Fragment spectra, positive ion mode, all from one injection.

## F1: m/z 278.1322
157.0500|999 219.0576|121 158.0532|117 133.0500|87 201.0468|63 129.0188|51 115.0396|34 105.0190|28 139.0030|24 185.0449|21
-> [M+H]+ of C12H20O7, probably Triethyl citrate, CCOC(=O)CC(O)(CC(=O)OCC)C(=O)OCC. Likely class: Carboxylic acids and derivatives. What was isolated is the M+1 isotope of that ion. Elutes at 621 s.

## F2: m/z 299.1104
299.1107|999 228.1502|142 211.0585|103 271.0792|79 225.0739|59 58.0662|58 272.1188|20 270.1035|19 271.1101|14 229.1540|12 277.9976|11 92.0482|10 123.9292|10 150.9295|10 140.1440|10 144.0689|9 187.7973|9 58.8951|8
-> Losses from the precursor: C2H4 to 271.0792. Fragment formulas: 271.0792 C10H16NaO7+, 211.0585 C8H12NaO5+. Ion formula C12H20NaO7+; adduct and structure open. Elutes at 623 s.

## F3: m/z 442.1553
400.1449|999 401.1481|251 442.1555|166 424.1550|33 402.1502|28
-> Losses from the precursor: C2H2O to 400.1449. Candidate ion formulas, none certain: C20H26ClFN3O5+, score 0.87. Top candidate: [M+H]+ of C20H25ClFN3O5. Elutes at 624 s.

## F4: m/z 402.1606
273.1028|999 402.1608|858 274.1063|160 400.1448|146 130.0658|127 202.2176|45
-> Fragments with one fitting formula: 130.0658 C9H8N+. Candidate ion formulas, none certain: C18H30NO5P2+, score 0.12. Elutes at 627 s.

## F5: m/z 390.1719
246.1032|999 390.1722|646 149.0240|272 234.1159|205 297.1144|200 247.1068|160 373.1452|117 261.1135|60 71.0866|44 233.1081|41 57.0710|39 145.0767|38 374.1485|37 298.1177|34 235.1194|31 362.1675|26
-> Losses from the precursor: NH3 to 373.1452. Assigned ions: 297.1144 C19H13N4+, 246.1032 C16H12N3+, 233.1081 C16H13N2+. Tentative composition C25H20N5+. Elutes at 637 s.

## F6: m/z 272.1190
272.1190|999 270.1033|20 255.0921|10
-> Losses from the precursor: NH3 to 255.0921. Likely formula C18H13N3 ([M+H]+, ion C18H14N3+). Elutes at 639 s.

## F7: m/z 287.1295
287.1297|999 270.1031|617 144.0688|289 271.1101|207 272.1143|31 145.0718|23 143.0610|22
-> Losses from the precursor: NH3 to 270.1031. Tentative composition C18H15N4+. Elutes at 645 s.
Ranked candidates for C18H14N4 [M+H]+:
Nc1ccc(-c2ccc(N)c3cccnc23)c2ncccc12 (in silico) 11%
other 89%

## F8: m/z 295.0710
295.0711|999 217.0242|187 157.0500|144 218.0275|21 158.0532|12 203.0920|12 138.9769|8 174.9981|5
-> Losses from the precursor: C6H6 to 217.0242. Main product ions: 217.0242 C12H10PS+, 138.9769 C6H4PS+. [M+H]+ of C18H15PS, probably Triphenylphosphine sulfide, S=P(c1ccccc1)(c1ccccc1)c1ccccc1. Elutes at 646 s.
Ranked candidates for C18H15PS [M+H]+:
Triphenylphosphine sulfide, S=P(c1ccccc1)(c1ccccc1)c1ccccc1 86%
other 14%

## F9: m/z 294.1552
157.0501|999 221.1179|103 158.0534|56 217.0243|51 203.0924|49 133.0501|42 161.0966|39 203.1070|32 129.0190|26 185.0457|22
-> [M+NH4]+ of C12H20O7, probably Triethyl citrate, CCOC(=O)CC(O)(CC(=O)OCC)C(=O)OCC. Likely class: Carboxylic acids and derivatives. Elutes at 652 s.
Ranked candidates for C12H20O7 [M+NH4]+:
Triethyl citrate, CCOC(=O)CC(O)(CC(=O)OCC)C(=O)OCC 89%
other 11%

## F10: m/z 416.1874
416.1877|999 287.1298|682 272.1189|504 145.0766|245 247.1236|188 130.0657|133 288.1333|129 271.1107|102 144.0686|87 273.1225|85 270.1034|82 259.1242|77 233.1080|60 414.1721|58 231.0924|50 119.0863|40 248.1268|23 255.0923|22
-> Fragments with one fitting formula: 145.0766 C9H9N2+, 130.0657 C9H8N+, 119.0863 C9H11+. Possible markers: 130.0657 (indole methylene). Elutes at 654 s.

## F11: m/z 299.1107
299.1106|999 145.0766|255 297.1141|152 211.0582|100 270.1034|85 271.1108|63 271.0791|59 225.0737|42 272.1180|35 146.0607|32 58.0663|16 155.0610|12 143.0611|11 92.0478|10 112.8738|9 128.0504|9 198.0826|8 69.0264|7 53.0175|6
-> Losses from the precursor: C2H4 to 271.0791. Peaks explained: 225.0737 C9H14NaO5+, 211.0582 C8H12NaO5+. Tentative composition C12H20NaO7+. Elutes at 655 s.

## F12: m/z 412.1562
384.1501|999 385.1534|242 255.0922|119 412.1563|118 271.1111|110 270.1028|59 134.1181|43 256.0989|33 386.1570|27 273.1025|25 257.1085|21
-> Candidate ion formulas, none certain: C20H28Cl2N3O2+, score 0.68. Top candidate: [M+H]+ of C20H27Cl2N3O2. If C20H28Cl2N3O2+: assigned ions: 270.1028 C11H22Cl2NO2+, 255.0922 C11H21Cl2O2+, 134.1181 C6H16NO2+. Elutes at 657 s.

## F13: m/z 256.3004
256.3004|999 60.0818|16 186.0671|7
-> Ion formula C17H38N+; adduct and structure open. Likely class: Organonitrogen compounds. This scan alone may not settle the call. Elutes at 659 s.

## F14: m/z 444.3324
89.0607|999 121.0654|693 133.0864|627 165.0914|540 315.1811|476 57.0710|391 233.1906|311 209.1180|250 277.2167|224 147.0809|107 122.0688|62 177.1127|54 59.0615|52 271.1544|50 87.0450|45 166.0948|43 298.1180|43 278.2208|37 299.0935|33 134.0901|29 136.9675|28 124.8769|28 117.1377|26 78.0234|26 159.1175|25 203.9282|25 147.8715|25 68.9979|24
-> Assigned ions: 315.1811 C16H27O6+, 233.1906 C16H25O+, 209.1180 C12H17O3+, 165.0914 C10H13O2+, 121.0654 C8H9O+, 57.0710 C4H9+. [M+NH4]+ of C24H42O6, probably CC(C)(C)CC(C)(C)c1ccc(OCCOCCOCCOCCOCCO)cc1. Likely class: Benzene and substituted derivatives. Elutes at 663 s.
Ranked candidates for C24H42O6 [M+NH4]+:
CC(C)(C)CC(C)(C)c1ccc(OCCOCCOCCOCCOCCO)cc1 75%
other 25%

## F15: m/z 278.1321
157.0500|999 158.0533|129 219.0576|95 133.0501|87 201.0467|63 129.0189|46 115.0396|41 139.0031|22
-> [M+H]+ of C12H20O7, probably Triethyl citrate, CCOC(=O)CC(O)(CC(=O)OCC)C(=O)OCC. Likely class: Carboxylic acids and derivatives. What was isolated is the M+1 isotope of that ion. Elutes at 666 s.

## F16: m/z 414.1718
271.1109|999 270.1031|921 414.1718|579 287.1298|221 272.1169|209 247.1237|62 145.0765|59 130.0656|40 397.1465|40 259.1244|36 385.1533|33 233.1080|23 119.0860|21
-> Fragments with one fitting formula: 145.0765 C9H9N2+. Candidate ion formulas, none certain: C24H26ClN3Na+, score 0.37. Elutes at 672 s.

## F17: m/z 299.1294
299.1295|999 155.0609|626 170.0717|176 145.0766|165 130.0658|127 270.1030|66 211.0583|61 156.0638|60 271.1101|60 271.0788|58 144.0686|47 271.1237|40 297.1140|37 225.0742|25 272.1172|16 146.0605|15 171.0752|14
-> Fragments with one fitting formula: 145.0766 C9H9N2+, 130.0658 C9H8N+. Possible markers: 130.0658 (indole methylene). Candidate ion formulas, none certain: C11H19N6O2S+, score 0.24. Elutes at 674 s.

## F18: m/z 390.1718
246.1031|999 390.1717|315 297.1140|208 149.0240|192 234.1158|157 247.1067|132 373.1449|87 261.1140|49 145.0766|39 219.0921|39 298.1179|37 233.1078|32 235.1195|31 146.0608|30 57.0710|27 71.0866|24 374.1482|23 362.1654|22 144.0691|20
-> Peaks explained: 297.1140 C19H13N4+, 261.1140 C16H13N4+, 246.1031 C16H12N3+. Tentative composition C25H20N5+. Elutes at 675 s.

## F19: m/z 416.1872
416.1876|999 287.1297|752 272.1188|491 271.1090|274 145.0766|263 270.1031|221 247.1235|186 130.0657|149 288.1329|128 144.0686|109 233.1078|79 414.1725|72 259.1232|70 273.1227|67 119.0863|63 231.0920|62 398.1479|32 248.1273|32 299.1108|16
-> Fragments with one fitting formula: 145.0766 C9H9N2+, 130.0657 C9H8N+, 119.0863 C9H11+. Possible markers: 130.0657 (indole methylene). Elutes at 681 s.

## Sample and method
Source: Homo sapiens
Instrument: Q Exactive
Material: cultured cells
Data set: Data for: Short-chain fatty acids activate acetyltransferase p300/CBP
